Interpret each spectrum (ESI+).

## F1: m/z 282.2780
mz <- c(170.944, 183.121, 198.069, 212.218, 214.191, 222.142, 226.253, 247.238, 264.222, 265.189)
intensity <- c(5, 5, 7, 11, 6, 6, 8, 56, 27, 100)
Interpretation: Best ion formula, uncertain: C18H36NO+. This scan alone may not settle the call. Some main peaks are unassigned, so the spectrum may be mixed. tR 586 s.

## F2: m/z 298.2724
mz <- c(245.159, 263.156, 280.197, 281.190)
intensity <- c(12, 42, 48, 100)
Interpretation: Composition C18H36NO2+; not identified further. This scan alone may not settle the call. Some main peaks are unassigned, so the spectrum may be mixed. tR 544 s.

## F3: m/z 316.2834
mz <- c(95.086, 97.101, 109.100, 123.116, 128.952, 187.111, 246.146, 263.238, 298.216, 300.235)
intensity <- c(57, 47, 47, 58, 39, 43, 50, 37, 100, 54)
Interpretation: Likely formula C18H34O3 ([M+NH4]+, ion C18H38NO3+). tR 538 s.

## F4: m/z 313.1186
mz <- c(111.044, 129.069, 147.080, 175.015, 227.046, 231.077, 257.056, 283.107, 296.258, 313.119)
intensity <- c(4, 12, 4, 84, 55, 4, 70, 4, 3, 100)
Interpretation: Neutral losses: C4H8 to 257.056. Formula candidates: C15H22O5P+ (86% of fragment height). If right, neutral C15H21O5P, [M+H]+. Assuming C15H22O5P+: fragments: 283.107 C14H20O4P+, 257.056 C11H14O5P+, 231.077 C10H16O4P+, 227.046 C10H12O4P+, 175.015 C6H8O4P+, 147.080 C10H11O+, 129.069 C10H9+, 111.044 C6H7O2+. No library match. tR 612 s.

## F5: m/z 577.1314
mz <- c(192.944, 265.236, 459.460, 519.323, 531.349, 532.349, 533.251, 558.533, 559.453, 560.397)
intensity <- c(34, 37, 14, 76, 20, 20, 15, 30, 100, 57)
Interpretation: Best ion formula, uncertain: C30H25O12+. tR 564 s.

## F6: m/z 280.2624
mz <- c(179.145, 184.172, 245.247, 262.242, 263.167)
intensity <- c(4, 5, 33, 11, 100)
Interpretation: Composition C18H34NO+; not identified further. This scan alone may not settle the call. Some main peaks are unassigned, so the spectrum may be mixed. tR 590 s.

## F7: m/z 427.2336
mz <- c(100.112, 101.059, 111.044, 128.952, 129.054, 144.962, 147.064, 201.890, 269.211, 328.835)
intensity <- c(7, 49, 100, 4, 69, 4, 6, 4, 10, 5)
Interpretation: Small ions: 129.054 C6H9O3+, 111.044 C6H7O2+, 101.059 C5H9O2+, 100.112 C6H14N+. Formula: undetermined. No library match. tR 610 s.

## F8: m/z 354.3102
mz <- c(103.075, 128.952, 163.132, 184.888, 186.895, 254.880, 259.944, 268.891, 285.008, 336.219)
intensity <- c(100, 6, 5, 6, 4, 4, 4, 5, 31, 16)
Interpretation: Small ions: 103.075 C5H11O2+. Formula: undetermined. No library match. tR 536 s.

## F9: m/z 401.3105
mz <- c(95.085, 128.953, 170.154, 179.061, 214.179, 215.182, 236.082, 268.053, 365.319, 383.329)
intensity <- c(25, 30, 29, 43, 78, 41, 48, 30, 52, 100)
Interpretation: Small ions: 170.154 C10H20NO+, 95.085 C7H11+. Formula: undetermined. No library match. tR 549 s.

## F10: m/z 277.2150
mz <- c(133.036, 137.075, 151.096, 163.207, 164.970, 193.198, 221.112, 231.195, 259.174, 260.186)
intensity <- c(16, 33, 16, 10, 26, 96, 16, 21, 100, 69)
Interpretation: Best ion formula, uncertain: C18H29O2+. This scan alone may not settle the call. Some main peaks are unassigned, so the spectrum may be mixed. tR 594 s.

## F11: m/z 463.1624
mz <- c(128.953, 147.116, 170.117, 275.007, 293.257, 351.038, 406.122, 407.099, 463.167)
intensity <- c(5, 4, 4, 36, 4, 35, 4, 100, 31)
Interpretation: Formula candidates: C17H33N2NaO7PS+ (68% of fragment height). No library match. tR 574 s.

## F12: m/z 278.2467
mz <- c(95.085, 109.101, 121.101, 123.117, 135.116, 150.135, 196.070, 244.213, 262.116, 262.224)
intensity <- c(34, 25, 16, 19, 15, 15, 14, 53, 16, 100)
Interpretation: Composition C18H32NO+; not identified further. This scan alone may not settle the call. Some main peaks are unassigned, so the spectrum may be mixed. tR 599 s.

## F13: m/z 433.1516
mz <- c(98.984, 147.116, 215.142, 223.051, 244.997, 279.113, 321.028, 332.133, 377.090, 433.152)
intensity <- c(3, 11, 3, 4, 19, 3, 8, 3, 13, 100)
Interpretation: Neutral losses: C4H8 to 377.090. Small ions: 147.116 C11H15+. Formula candidates: C24H27NaO4P+ (96% of fragment height). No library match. tR 556 s.

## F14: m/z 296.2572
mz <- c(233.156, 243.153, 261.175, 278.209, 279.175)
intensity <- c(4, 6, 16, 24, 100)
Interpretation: Composition C18H34NO2+; not identified further. This scan alone may not settle the call. Some main peaks are unassigned, so the spectrum may be mixed. tR 580 s.

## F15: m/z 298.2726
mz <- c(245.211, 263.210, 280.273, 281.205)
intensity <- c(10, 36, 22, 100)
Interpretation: Best ion formula, uncertain: C18H36NO2+. Some main peaks are unassigned, so the spectrum may be mixed. tR 605 s.

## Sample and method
Organism: Mus musculus
MS platform: LTQ Orbitrap Velos
Study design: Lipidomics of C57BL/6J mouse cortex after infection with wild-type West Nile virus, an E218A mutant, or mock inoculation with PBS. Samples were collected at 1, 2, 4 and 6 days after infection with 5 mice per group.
Sample: treatment: mock (PBS); extract: MPLEx chloroform/methanol, lipid phase; method: LC-MS/MS lipidomics, positive mode, C18 150 mm; strain: C57BL/6J; time: 4 days; material: brain cortex
Dataset: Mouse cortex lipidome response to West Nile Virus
